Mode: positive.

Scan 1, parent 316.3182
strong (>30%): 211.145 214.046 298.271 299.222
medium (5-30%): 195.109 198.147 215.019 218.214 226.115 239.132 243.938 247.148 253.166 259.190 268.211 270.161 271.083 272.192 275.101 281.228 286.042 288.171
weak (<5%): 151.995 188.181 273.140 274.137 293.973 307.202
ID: Tentative composition C19H42NO2+. Much of the strong signal is not assigned to this ion. Observed at 7.9 min.

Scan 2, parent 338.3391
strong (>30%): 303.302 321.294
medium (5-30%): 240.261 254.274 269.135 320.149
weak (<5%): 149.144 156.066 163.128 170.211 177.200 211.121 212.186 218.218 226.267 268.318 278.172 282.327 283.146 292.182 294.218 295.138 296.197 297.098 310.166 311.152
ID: Tentative composition C22H44NO+. This scan alone may not settle the call. Much of the strong signal is not assigned to this ion. Observed at 7.5 min.

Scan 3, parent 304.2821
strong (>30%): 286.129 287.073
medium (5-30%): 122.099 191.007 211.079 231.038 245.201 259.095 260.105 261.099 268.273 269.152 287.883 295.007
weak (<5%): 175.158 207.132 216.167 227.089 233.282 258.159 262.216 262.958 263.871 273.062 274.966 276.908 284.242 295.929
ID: The ion is C17H38NO3+. This scan alone may not settle the call. Much of the strong signal is not assigned to this ion. Observed at 6.9 min.

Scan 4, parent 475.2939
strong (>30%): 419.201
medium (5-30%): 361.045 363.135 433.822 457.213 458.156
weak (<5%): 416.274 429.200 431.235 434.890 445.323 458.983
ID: Tentative composition C28H44O4P+. This scan alone may not settle the call. Much of the strong signal is not assigned to this ion. Observed at 7.2 min.

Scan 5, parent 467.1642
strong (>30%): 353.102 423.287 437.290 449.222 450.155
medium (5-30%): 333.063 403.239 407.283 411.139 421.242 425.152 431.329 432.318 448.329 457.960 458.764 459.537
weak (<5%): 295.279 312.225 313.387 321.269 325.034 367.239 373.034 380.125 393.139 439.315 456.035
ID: Tentative composition C24H28NaO8+. This scan alone may not settle the call. Much of the strong signal is not assigned to this ion. Observed at 7.4 min.

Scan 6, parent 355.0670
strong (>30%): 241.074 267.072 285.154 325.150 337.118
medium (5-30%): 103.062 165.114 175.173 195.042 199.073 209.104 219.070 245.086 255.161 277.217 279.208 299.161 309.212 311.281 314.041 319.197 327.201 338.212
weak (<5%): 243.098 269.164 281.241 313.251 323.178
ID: Likely siloxane background ion. This scan alone may not settle the call. Estimated probability 0.93. Observed at 7.0 min.

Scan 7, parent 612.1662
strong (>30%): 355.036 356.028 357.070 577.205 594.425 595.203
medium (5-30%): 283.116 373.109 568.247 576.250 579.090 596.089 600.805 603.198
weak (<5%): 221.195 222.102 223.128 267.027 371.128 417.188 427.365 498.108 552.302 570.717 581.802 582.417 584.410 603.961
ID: Tentative composition C30H30NO13+. Much of the strong signal is not assigned to this ion. Observed at 7.7 min.

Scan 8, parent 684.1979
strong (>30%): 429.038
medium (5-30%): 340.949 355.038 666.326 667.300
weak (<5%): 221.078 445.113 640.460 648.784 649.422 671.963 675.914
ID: Likely siloxane background ion. This scan alone may not settle the call. Estimated probability 0.93. Observed at 7.1 min.

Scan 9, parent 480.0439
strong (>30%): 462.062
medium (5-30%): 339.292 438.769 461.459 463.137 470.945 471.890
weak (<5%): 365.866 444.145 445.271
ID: Likely inorganic or metal-containing ion. This scan alone may not settle the call. Estimated probability 0.78. Observed at 7.5 min.

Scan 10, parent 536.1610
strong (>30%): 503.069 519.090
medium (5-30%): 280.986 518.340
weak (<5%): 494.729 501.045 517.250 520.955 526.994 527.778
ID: Likely siloxane background ion. This scan alone may not settle the call. Estimated probability 0.93. Observed at 7.7 min.

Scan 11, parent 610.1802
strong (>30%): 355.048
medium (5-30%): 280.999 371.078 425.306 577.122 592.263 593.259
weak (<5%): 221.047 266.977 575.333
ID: Likely siloxane background ion. This scan alone may not settle the call. Estimated probability 0.93. Observed at 8.1 min.

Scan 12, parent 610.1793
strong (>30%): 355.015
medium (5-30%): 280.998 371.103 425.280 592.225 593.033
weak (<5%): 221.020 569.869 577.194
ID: Likely siloxane background ion. This scan alone may not settle the call. Estimated probability 0.93. Observed at 7.0 min.

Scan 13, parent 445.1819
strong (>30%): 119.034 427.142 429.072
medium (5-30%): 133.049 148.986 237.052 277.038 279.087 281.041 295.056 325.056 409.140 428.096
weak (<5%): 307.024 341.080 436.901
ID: The ion is C24H29O8+. This scan alone may not settle the call. Much of the strong signal is not assigned to this ion. Observed at 7.6 min.

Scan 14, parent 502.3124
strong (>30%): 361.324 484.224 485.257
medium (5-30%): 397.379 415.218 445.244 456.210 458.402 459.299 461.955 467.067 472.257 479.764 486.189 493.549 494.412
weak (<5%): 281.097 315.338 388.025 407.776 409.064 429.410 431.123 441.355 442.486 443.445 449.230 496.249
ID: Tentative composition C29H44NO6+. This scan alone may not settle the call. Much of the strong signal is not assigned to this ion. Observed at 7.3 min.

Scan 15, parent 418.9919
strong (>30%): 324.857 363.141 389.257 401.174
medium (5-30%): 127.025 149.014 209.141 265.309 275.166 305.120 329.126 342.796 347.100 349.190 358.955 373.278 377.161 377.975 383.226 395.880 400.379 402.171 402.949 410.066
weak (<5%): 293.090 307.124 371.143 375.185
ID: Likely inorganic or metal-containing ion. This scan alone may not settle the call. Estimated probability 0.78. Observed at 7.3 min.

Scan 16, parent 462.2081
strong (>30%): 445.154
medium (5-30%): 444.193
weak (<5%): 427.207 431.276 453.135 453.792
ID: Tentative composition C24H32NO8+. Another ion of the same compound would help confirm this. Much of the strong signal is not assigned to this ion. Observed at 7.8 min.

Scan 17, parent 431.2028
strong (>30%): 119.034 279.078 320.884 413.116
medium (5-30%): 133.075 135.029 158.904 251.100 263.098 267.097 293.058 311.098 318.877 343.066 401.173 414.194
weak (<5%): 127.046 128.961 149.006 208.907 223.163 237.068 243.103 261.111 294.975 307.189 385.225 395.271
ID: Tentative composition C24H31O7+. This scan alone may not settle the call. Much of the strong signal is not assigned to this ion. Observed at 7.8 min.

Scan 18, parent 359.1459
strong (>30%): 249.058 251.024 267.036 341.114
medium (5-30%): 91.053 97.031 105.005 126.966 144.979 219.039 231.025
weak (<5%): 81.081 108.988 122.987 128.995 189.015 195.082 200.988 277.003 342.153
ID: Tentative composition C20H23O6+. This scan alone may not settle the call. Much of the strong signal is not assigned to this ion. Observed at 8.2 min.

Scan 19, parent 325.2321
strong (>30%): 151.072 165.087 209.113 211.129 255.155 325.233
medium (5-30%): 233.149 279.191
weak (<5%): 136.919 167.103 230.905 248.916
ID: Candidate ion formulas, none certain: C17H34NaO4+ 0.26. Observed at 6.9 min.

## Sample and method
Species: Homo sapiens
MS platform: LTQ Orbitrap Velos
Study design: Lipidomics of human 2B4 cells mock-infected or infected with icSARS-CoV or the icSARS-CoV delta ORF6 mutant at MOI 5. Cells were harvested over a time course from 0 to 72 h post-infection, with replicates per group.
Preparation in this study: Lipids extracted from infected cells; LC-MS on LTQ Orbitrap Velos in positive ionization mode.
Treatment: icSARS-CoV infection
Dose: MOI 5
Method: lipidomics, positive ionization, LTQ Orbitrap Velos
Material: cells
Strain: 2B4
Time: 36 h post-infection
Data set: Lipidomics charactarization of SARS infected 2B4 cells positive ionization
Tags: proteomics
